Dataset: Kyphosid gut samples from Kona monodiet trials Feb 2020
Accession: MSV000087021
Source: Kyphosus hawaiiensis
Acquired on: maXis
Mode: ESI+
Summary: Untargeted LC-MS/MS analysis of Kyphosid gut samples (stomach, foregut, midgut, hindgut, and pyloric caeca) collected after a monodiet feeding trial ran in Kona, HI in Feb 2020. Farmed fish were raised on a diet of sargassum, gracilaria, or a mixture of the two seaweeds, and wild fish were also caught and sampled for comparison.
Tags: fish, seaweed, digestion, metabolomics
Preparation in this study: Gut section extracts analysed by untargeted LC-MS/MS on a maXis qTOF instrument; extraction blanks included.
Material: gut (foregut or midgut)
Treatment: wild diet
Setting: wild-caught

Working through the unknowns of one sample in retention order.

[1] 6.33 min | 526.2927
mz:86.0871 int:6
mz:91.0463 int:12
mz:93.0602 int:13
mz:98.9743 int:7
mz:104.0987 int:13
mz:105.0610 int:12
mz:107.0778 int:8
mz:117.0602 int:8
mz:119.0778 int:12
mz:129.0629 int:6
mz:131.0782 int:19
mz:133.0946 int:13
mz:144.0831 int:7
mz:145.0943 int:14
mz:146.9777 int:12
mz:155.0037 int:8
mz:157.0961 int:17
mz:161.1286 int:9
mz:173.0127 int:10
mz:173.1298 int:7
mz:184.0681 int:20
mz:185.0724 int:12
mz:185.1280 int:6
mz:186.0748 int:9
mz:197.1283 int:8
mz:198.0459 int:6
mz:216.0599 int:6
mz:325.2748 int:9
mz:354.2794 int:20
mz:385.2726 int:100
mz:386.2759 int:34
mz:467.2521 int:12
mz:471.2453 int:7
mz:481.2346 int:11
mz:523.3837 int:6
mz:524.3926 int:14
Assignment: Composition C27H45NO7P+; not identified further.

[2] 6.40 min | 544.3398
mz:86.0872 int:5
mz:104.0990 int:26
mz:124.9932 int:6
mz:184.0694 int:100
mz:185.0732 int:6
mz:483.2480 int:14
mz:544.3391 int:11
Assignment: Composition C28H51NO7P+; not identified further. A better scan would help confirm this.

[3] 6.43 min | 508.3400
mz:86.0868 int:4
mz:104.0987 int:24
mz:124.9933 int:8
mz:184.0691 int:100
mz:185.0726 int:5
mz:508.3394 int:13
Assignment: Composition C25H51NO7P+; not identified further.

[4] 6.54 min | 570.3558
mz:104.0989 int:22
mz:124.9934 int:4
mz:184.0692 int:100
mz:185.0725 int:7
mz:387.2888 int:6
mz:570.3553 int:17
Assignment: Composition C30H53NO7P+; not identified further.

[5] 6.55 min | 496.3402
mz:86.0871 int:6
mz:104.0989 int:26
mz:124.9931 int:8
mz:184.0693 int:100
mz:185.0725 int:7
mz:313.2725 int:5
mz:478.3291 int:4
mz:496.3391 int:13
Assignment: Composition C24H51NO7P+; not identified further. A better scan would help confirm this.

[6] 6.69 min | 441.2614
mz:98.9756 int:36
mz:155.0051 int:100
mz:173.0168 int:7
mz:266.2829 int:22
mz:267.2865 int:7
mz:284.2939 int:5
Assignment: Tentatively the lipid LPG O-14:1 (C20H41O8P, [M+H]+). This ion alone may not settle the call. Estimated probability 0.57.

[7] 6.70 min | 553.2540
mz:176.9880 int:43
mz:194.9992 int:83
mz:198.9702 int:3
mz:269.0380 int:12
mz:359.2579 int:13 C23H35O3+ loss of C3H8NaO6P
mz:360.2603 int:5
mz:399.2514 int:9
mz:461.2057 int:17 C23H35NaO6P+ loss of C3H8O3
mz:462.2068 int:4
mz:479.2163 int:8 C23H37NaO7P+ loss of C3H6O2
mz:535.2438 int:5 C26H41NaO8P+ loss of H2O
mz:553.2542 int:100 C26H43NaO9P+ precursor
Assignment: Probably LPG 20:5, C26H43O9P, as [M+Na]+. Estimated probability 0.78.

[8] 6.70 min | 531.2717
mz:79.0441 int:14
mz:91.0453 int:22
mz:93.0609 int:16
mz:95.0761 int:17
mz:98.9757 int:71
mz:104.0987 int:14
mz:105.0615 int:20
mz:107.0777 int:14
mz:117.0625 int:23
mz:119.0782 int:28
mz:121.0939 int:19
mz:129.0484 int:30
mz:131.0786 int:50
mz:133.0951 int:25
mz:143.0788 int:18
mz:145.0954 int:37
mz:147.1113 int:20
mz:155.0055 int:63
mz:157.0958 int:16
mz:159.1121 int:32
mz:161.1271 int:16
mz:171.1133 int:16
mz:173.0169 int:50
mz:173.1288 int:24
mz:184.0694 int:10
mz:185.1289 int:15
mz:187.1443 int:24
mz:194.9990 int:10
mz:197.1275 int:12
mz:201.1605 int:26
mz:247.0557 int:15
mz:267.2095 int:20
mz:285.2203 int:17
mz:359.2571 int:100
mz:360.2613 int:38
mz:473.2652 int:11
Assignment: Composition C26H44O9P+; not identified further. A better scan would help confirm this. Much of the strong signal is not assigned to this ion.

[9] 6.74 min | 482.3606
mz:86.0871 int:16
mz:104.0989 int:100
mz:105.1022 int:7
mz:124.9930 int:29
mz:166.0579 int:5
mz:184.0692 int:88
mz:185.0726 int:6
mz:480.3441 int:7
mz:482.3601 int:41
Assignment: Composition C24H53NO6P+; not identified further. Much of the strong signal is not assigned to this ion.

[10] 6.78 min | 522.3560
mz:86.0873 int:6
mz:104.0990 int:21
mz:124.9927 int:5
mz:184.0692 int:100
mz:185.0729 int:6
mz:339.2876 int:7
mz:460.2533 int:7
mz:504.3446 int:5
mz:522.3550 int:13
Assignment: Composition C26H53NO7P+; not identified further.

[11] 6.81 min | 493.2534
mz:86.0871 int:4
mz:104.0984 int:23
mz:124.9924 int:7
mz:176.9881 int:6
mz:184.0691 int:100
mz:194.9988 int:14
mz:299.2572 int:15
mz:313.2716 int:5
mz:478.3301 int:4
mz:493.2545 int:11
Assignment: Tentative composition C21H43NaO9P+.

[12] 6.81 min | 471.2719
mz:98.9757 int:7
mz:155.0060 int:13
mz:173.0146 int:4
mz:299.2570 int:100 C18H35O3+ loss of C3H9O6P
mz:300.2602 int:24
mz:327.2899 int:5 C20H39O3+ loss of CH5O6P
Assignment: Tentatively the lipid LPG 15:0 (C21H43O9P, [M+H]+). This ion alone may not settle the call. Estimated probability 0.53.

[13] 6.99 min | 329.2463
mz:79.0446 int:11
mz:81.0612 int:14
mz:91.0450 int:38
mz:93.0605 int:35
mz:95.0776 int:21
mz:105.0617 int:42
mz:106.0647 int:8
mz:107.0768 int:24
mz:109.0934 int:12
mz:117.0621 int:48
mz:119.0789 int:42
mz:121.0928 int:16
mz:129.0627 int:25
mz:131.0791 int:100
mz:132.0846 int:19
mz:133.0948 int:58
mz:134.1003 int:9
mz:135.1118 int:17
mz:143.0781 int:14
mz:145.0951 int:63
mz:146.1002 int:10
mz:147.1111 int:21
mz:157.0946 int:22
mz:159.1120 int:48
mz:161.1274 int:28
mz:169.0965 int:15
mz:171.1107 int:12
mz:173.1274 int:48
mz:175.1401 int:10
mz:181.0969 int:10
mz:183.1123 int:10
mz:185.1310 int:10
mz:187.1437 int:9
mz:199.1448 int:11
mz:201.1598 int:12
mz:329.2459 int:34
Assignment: Unassigned.

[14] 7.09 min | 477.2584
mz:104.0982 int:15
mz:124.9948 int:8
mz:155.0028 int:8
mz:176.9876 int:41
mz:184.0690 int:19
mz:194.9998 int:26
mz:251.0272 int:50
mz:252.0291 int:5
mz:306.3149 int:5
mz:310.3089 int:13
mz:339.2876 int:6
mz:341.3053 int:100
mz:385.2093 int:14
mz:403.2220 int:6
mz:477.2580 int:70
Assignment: Tentative composition C21H43NaO8P+. A better scan would help confirm this.

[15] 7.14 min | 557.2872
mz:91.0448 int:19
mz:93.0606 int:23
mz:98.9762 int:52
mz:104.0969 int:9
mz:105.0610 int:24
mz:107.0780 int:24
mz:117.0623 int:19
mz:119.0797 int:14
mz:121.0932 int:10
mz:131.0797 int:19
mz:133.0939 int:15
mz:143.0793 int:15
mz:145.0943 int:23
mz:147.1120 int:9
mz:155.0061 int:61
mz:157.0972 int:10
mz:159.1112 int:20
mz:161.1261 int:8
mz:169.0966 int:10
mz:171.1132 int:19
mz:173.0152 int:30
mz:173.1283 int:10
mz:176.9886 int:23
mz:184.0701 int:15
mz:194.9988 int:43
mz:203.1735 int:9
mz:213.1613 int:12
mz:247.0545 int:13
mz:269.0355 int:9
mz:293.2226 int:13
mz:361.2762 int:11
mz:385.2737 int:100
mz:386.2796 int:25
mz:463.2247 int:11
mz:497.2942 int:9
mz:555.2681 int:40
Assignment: Composition C28H46O9P+; not identified further. This ion alone may not settle the call.

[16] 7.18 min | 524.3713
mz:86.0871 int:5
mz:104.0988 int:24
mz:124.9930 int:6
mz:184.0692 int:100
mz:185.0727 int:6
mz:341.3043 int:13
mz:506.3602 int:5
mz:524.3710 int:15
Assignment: Composition C26H55NO7P+; not identified further. A better scan would help confirm this.
